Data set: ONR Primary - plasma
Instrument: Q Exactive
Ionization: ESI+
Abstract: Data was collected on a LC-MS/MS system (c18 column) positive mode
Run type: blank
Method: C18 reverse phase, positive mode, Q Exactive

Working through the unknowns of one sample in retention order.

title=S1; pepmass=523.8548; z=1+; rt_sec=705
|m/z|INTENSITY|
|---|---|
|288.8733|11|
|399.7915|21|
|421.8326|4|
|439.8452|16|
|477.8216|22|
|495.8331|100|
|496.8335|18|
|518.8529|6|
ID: Likely inorganic or metal-containing ion.

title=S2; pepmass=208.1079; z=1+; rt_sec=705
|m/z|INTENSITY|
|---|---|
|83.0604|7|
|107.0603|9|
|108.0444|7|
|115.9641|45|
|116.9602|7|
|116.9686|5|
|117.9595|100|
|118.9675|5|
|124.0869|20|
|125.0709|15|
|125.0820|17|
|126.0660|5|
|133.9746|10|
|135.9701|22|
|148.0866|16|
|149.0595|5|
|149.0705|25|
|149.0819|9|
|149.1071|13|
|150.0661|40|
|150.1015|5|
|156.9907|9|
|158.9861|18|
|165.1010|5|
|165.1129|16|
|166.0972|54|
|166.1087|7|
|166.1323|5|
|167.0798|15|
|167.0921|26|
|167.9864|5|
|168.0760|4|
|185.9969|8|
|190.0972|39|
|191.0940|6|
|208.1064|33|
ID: Ion formula probably C10H14N3O2+.

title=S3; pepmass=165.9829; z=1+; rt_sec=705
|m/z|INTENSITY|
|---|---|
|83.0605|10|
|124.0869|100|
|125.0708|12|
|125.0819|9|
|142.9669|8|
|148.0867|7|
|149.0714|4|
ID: Unknown.

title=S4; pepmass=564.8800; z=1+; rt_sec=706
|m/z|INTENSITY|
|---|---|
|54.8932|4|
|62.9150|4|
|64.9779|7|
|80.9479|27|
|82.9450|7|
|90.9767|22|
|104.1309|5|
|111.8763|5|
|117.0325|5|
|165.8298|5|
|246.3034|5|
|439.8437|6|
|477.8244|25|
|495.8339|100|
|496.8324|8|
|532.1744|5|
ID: Likely inorganic or metal-containing ion.

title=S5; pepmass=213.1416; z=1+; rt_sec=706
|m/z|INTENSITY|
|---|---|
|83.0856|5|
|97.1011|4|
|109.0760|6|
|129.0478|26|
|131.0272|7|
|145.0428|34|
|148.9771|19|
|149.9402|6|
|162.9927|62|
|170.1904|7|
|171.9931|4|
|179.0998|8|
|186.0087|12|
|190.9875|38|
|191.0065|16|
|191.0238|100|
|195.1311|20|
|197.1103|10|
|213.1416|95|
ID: Precursor loses H2O to 195.1311.

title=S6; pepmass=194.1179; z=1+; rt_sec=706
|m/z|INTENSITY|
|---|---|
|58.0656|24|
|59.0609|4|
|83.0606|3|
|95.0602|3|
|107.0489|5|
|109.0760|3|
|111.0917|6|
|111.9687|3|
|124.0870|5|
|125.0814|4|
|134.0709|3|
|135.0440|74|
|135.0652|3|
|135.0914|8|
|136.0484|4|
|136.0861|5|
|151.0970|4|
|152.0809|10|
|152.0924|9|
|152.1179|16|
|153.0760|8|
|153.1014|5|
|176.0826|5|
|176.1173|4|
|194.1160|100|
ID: Tentative formulas, best first: C11H16NO2+ (score 0.23, explains 32%). Precursor loses C3H9N to 135.0440.

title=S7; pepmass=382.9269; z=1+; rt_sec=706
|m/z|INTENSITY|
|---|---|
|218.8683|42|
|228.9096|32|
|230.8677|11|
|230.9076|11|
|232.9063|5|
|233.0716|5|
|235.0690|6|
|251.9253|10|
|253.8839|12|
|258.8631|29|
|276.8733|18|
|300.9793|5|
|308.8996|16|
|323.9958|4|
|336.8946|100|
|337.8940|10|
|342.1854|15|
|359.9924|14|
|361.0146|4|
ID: Likely inorganic or metal-containing ion.

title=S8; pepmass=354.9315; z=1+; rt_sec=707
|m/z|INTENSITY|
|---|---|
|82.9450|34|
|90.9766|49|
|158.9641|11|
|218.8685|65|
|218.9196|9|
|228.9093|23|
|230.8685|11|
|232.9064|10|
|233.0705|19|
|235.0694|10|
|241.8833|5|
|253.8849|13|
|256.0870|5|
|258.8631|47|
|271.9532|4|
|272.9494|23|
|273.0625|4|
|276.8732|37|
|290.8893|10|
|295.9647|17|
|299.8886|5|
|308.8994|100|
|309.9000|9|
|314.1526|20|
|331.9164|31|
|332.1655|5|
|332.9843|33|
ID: Likely inorganic or metal-containing ion.

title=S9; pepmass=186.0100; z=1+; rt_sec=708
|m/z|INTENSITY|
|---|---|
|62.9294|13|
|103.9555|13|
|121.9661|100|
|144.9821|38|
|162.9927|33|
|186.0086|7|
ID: Likely inorganic or metal-containing ion.

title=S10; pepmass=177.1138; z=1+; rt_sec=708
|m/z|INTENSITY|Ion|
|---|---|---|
|58.0656|3|C3H8N+|
|91.0544|3|C7H7+|
|94.0652|2|C6H8N+|
|95.0604|9|C5H7N2+|
|96.0808|3|C6H10N+|
|100.9538|3||
|107.0604|5|C6H7N2+|
|108.0807|3|C7H10N+|
|109.0760|5|C6H9N2+|
|119.0491|8||
|119.0602|4|C7H7N2+|
|121.1010|3||
|133.0759|2|C8H9N2+|
|134.0711|6|C7H8N3+|
|135.0663|3|C6H7N4+|
|135.0915|10|C8H11N2+|
|136.0868|20|C7H10N3+|
|136.1104|3||
|137.0708|3||
|137.0822|3|C6H9N4+|
|137.0945|5|C7H11N3+•|
|137.1072|4|C8H13N2+|
|138.0905|3|C6H10N4+•|
|138.9570|2||
|148.0870|9|C8H10N3+|
|149.1071|3||
|150.1024|6|C8H12N3+|
|153.9370|4||
|153.9803|10||
|155.0067|3||
|159.0918|5||
|160.0865|7|C9H10N3+|
|161.0715|3||
|161.0943|3|C9H11N3+•|
|161.1073|7||
|177.1137|100|C9H13N4+ precursor|
ID: Ion formula probably C9H13N4+. A better scan would help confirm this.

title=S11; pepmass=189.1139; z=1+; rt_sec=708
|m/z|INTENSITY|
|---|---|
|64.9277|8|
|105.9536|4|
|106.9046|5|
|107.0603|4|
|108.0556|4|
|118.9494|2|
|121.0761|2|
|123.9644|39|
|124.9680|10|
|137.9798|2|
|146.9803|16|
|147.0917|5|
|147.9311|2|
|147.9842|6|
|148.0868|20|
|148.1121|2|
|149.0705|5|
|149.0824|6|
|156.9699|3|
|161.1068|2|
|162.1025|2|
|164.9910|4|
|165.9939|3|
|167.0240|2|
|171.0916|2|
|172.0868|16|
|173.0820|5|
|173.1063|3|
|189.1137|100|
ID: The ion is C10H13N4+. A better scan would help confirm this.

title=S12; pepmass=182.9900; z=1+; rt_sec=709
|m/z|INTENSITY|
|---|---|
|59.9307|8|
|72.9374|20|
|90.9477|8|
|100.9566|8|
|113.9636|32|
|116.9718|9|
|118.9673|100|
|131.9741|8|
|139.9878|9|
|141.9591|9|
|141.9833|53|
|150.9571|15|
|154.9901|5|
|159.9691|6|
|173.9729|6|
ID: Likely inorganic or metal-containing ion.

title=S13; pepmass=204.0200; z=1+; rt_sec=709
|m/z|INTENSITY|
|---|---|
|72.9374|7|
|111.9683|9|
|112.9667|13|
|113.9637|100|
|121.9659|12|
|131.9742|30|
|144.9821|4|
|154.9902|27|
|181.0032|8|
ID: Likely inorganic or metal-containing ion.

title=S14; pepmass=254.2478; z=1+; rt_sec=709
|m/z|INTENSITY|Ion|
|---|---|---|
|55.0547|8|C4H7+|
|57.0704|15|C4H9+|
|58.0656|2|C3H8N+|
|60.0448|23|C2H6NO+|
|69.0702|24|C5H9+|
|71.0858|6|C5H11+|
|83.0857|22|C6H11+|
|85.1013|3|C6H13+|
|97.1013|15|C7H13+|
|111.1167|8|C8H15+|
|117.9595|4||
|121.9662|4||
|125.1323|5|C9H17+|
|172.0867|2||
|212.2372|48|C14H30N+|
|213.0205|3||
|213.1136|3||
|214.0154|5||
|231.0117|2||
|231.0318|3||
|232.0295|3||
|254.2478|100|C16H32NO+ precursor|
ID: C16H32NO+; most likely C16H31NO as [M+H]+. No structure assigned.

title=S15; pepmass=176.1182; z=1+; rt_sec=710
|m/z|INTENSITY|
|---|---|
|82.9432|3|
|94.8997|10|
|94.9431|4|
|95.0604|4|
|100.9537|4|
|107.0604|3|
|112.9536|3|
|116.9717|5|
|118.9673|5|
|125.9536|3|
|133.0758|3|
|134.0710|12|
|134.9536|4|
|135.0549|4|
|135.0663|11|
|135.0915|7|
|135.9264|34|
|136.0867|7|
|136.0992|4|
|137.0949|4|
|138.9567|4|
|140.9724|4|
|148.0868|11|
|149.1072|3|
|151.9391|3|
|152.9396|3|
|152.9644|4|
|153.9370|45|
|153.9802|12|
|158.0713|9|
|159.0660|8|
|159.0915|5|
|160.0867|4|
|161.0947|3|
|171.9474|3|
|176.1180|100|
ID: Ion formula probably C10H14N3+. A better scan would help confirm this.

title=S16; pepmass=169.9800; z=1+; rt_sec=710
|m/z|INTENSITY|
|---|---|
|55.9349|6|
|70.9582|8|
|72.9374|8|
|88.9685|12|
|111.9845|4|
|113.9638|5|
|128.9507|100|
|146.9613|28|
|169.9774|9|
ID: Likely inorganic or metal-containing ion.
